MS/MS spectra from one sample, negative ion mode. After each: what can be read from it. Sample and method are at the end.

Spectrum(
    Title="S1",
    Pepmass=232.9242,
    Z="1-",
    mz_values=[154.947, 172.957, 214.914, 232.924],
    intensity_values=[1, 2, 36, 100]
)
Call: Likely inorganic or metal-containing ion. Retention time: 1.1 min. Energy setting: 30.

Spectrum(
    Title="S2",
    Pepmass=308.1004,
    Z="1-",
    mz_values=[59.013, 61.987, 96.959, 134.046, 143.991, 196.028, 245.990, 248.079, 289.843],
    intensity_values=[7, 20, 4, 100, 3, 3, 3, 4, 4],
    label=["C2H3O2-", "", "", "C5H4N5- (loss of C7H10O5)", "", "", "", "", ""]
)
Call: Best ion formula, uncertain: C12H14N5O5-. Another ion of the same compound would help confirm this. Retention time: 1.1 min. Energy setting: 30.

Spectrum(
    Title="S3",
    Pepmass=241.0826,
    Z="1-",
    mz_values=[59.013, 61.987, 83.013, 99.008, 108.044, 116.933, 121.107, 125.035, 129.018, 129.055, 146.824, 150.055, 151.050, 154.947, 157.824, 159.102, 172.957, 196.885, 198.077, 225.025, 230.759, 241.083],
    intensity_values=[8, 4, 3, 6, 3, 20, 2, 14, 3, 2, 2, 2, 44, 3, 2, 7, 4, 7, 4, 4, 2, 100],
    label=["C2H3O2- (loss of C8H10N2O3)", "", "C4H3O2- (loss of C6H10N2O3)", "C4H3O3- (loss of C6H10N2O2)", "C6H6NO- (loss of C4H7NO4)", "", "", "C5H5N2O2- (piece *n1cc(C)c(=O)[nH]c1=O)", "C5H5O4- (loss of C5H8N2O)", "C6H9O3- (loss of C4H4N2O2)", "", "C8H8NO2- (loss of C2H5NO3)", "C7H7N2O2- (loss of C3H6O3)", "", "", "", "", "", "C9H12NO4- (loss of HNCO)", "", "", "C10H13N2O5- (precursor)"]
)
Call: [M-H]- of C10H14N2O5, probably Thymidine, Cc1cn(C2CC(O)C(CO)O2)c(=O)[nH]c1=O. Retention time: 1.2 min. Energy setting: 30.
Chance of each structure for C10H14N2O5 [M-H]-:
- Thymidine, Cc1cn(C2CC(O)C(CO)O2)c(=O)[nH]c1=O 0.70
- CC=C1C(=O)NC(=O)N1C1CC(O)C(CO)O1 0.07
- something else 0.23

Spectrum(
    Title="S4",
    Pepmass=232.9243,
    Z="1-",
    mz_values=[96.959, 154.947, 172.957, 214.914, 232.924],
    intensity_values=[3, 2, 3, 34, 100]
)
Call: Likely inorganic or metal-containing ion. Retention time: 1.1 min. Energy setting: 30.

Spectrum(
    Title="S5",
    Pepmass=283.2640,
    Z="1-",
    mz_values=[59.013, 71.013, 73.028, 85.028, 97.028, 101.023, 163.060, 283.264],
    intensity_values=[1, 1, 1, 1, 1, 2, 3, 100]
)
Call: C18H35O2-; most likely C18H36O2 as [M-H]-. No structure assigned. Retention time: 1.1 min. Energy setting: 30.

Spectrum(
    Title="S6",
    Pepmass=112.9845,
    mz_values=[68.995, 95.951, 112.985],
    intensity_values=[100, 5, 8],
    label=["CF3- (loss of CO2)", "", "C2F3O2- (precursor)"]
)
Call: [M-H]- of C2HF3O2, probably Trifluoroacetic acid, O=C(O)C(F)(F)F. This scan alone may not settle the call. Retention time: 1.1 min. Energy setting: 30.
Chance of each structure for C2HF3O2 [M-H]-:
- Trifluoroacetic acid, O=C(O)C(F)(F)F 0.78
- something else 0.22

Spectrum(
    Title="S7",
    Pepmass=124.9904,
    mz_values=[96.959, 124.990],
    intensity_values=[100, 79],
    label=["HO4S- (loss of C2H4)", "C2H5O4S- (precursor)"]
)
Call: C2H5O4S-; most likely C2H6O4S as [M-H]-. No structure assigned. Retention time: 1.0 min. Energy setting: 30.
Chance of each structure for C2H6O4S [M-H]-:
- Isethionic acid, O=S(=O)(O)CCO 0.48
- Ethyl sulfate, CCOS(=O)(=O)O 0.18
- something else 0.34

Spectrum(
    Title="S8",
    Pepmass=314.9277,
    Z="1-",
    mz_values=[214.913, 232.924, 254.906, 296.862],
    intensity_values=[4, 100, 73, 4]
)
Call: Likely inorganic or metal-containing ion. Retention time: 1.1 min. Energy setting: 30.

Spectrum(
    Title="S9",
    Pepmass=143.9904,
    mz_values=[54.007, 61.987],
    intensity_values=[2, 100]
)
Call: Reads as salt cluster ion (C2H3NO5Na-). This scan alone may not settle the call. Retention time: 1.1 min. Energy setting: 30.

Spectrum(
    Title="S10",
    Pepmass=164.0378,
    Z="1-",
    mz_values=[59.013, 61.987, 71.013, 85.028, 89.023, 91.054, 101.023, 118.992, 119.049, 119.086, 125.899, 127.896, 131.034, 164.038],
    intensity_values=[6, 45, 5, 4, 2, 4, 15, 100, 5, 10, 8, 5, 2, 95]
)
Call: Best ion formula, uncertain: C5H10NO3S-. This scan alone may not settle the call. Retention time: 1.1 min. Energy setting: 30.

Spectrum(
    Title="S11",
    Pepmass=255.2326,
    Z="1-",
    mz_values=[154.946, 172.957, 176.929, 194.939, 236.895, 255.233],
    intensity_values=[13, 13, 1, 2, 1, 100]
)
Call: C16H31O2-; most likely C16H32O2 as [M-H]-. No structure assigned. Retention time: 1.1 min. Energy setting: 30.

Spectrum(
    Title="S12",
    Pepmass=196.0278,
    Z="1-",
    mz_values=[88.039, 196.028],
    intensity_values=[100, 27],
    label=["C3H6NO2- (loss of C2H4O3S)", "C5H10NO5S- (precursor)"]
)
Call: Best ion formula, uncertain: C5H10NO5S-. Retention time: 1.1 min. Energy setting: 30.
Chance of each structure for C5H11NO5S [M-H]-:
- Tauropine, CC(NCCS(=O)(=O)O)C(=O)O 0.47
- something else 0.53

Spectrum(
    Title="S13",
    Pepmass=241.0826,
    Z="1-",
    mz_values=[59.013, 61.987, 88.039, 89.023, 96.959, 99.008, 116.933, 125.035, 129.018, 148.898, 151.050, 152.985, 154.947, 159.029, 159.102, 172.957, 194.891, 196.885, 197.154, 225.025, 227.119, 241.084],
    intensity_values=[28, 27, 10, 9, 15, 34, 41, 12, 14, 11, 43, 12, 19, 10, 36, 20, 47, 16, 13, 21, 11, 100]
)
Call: No confident match or formula. Retention time: 1.0 min. Energy setting: 30.

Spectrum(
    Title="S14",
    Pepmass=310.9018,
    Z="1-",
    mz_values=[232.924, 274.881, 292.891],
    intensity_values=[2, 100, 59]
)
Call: Likely inorganic or metal-containing ion. This scan alone may not settle the call. Retention time: 1.1 min. Energy setting: 30.

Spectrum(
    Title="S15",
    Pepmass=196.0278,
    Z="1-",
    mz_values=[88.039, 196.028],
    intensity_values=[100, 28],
    label=["C3H6NO2- (loss of C2H4O3S)", "C5H10NO5S- (precursor)"]
)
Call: Best ion formula, uncertain: C5H10NO5S-. Retention time: 1.0 min. Energy setting: 30.
Chance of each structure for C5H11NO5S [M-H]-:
- Tauropine, CC(NCCS(=O)(=O)O)C(=O)O 0.47
- something else 0.53

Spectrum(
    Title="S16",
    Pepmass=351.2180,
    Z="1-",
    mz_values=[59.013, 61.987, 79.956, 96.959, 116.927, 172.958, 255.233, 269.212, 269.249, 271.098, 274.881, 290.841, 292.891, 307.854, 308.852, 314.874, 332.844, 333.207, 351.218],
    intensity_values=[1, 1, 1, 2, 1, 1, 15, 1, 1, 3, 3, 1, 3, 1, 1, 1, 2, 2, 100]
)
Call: Formula candidates: C20H31O5- (26% of fragment height); C17H35O5S- (39% of fragment height). If C20H31O5-: fragments: 333.207 C20H29O4-, 59.013 C2H3O2-. Mass differences fit H2O to 333.207. Retention time: 1.1 min. Energy setting: 30.

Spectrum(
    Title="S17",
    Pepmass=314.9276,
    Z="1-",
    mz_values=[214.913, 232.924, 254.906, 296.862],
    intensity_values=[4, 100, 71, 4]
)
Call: Likely inorganic or metal-containing ion. Retention time: 1.0 min. Energy setting: 30.

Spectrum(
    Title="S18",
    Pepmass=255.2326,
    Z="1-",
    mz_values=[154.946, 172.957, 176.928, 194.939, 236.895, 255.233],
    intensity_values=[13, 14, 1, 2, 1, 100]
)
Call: C16H31O2-; most likely C16H32O2 as [M-H]-. No structure assigned. Retention time: 1.0 min. Energy setting: 30.

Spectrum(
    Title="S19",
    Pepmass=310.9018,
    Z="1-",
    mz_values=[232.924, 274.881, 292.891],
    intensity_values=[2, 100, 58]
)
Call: Likely inorganic or metal-containing ion. This scan alone may not settle the call. Retention time: 1.1 min. Energy setting: 30.

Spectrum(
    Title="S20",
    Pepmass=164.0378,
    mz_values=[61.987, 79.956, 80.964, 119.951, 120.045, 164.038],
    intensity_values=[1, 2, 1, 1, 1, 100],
    label=["", "", "HO3S- (loss of C5H9N)", "", "", "C5H10NO3S- (precursor)"]
)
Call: Best ion formula, uncertain: C5H10NO3S-. Retention time: 1.1 min. Energy setting: 30.

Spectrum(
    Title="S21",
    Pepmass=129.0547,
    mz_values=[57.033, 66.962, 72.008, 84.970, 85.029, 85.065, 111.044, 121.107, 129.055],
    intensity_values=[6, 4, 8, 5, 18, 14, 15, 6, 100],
    label=["C3H5O- (loss of C3H4O2)", "", "", "", "C4H5O2- (loss of C2H4O)", "C5H9O- (loss of CO2)", "C6H7O2- (loss of H2O)", "", "C6H9O3- (precursor)"]
)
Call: Best ion formula, uncertain: C6H9O3-. This scan alone may not settle the call. Retention time: 1.1 min. Energy setting: 30.

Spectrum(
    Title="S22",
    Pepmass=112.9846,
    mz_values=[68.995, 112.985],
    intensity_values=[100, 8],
    label=["CF3- (loss of CO2)", "C2F3O2- (precursor)"]
)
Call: [M-H]- of C2HF3O2, probably Trifluoroacetic acid, O=C(O)C(F)(F)F. This scan alone may not settle the call. Retention time: 1.1 min. Energy setting: 30.
Chance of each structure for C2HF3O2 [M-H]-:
- Trifluoroacetic acid, O=C(O)C(F)(F)F 0.78
- something else 0.22

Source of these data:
Organism or sample type: Mus musculus
Mass spectrometer: Thermo Q Exactive HF-X Orbitrap
Study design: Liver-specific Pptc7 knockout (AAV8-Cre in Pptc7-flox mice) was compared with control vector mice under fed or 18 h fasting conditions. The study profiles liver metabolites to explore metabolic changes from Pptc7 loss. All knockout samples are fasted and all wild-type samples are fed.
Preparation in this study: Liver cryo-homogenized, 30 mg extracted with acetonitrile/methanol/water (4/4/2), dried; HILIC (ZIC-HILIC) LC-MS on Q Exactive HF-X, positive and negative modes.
Sample metadata: extract: acetonitrile/methanol/water 4/4/2; material: Liver; method: HILIC negative mode; treatment: fed (control); genotype: wild type
Title: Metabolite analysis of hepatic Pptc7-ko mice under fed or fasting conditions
